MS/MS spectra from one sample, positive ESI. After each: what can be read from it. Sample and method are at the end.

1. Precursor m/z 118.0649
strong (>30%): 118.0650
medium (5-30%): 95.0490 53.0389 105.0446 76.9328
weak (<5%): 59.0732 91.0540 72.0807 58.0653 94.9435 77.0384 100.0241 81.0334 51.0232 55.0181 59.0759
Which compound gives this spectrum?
The ion is C8H8N+. Retention 431 s.

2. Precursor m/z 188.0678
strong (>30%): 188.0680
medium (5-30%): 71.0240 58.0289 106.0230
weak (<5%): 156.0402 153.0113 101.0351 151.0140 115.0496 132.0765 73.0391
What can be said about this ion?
The ion is C9H11NNaO2+. Another ion of the same compound would help confirm this. Retention 430 s.

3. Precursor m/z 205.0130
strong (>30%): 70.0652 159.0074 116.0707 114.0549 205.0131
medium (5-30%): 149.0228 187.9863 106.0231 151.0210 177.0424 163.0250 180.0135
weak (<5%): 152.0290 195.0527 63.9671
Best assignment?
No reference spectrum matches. Formula: undetermined. Losses from the precursor: NH3 to 187.9863, CH2O2 to 159.0074. Retention 428 s.

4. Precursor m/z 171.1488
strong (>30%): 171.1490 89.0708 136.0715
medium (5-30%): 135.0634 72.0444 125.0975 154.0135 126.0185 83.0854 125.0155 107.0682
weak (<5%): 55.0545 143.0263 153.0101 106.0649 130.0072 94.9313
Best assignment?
C9H19N2O+; most likely C9H18N2O as [M+H]+. No structure assigned. Retention 429 s.

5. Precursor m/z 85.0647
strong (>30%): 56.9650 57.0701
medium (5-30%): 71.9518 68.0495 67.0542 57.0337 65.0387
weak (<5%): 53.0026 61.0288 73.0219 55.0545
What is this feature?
C5H9O+; most likely C5H8O as [M+H]+. No structure assigned. Retention 429 s.

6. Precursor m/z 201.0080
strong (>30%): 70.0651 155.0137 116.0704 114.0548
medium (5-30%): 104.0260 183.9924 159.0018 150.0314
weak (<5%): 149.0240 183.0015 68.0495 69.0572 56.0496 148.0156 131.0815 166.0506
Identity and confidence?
Reads as inorganic or metal-containing ion. A better scan would help confirm this. Confidence 0.78. Retention 428 s.

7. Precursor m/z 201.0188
strong (>30%): 70.0651 [C4H8N+ (CH3Cl2NO2 lost)] 155.0136 [C4H9Cl2N2+ (CH2O2 lost)] 116.0704 [C5H10NO2+ (HCl2N lost)] 114.0548 201.0190 [C5H11Cl2N2O2+ (precursor)]
medium (5-30%): 104.0260 [C4H7ClN+ (CH4ClNO2 lost)] 183.9925 [C5H8Cl2NO2+ (NH3 lost)] 150.0315 [C5H9ClNO2+ (H2ClN lost)]
weak (<5%): 149.0238 159.0021 68.0494 69.0572 56.0496 148.0161 183.0021 166.0501 177.9561 131.0812
Which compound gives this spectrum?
C5H11Cl2N2O2+; most likely C5H10Cl2N2O2 as [M+H]+. No structure assigned. Confidence 0.86. Retention 428 s.
Chance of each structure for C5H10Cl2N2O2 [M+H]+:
- 49% 2-amino-5-(dichloroamino)pentanoic acid, NC(CCCN(Cl)Cl)C(=O)O
- 6% O=C(O)C(CCCNCl)NCl (in silico)
- 45% none of these

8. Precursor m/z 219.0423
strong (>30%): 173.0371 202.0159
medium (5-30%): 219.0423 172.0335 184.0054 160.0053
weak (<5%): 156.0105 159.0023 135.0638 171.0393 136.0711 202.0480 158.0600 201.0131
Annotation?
Likely iron adduct ion: FeC6H15N2O3+. Confidence 0.66. Retention 430 s.

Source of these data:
Species: Homo sapiens
Sample: method: LC-MS/MS positive, data-dependent MS2 setting IE0; material: serum (reference material SRM 971)
Data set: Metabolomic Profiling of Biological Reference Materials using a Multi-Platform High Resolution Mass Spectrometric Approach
